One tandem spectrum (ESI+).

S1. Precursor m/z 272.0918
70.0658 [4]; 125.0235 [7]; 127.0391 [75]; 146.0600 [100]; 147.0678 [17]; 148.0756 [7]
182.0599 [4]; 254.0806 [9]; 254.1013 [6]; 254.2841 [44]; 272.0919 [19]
Likely formula C15H13NO4 ([M+H]+, ion C15H14NO4+). Retention 552 s.
Fragment ions: 272.0919 precursor; 254.0806 C15H12NO3+ (loss of H2O); 148.0756 C9H10NO+; 147.0678 C9H9NO+•; 146.0600 C9H8NO+; 127.0391 C6H7O3+; 125.0235 C6H5O3+

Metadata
Acquired on: Q Exactive
Sample: medium: MYM; extract: methanol; run type: medium control
Study: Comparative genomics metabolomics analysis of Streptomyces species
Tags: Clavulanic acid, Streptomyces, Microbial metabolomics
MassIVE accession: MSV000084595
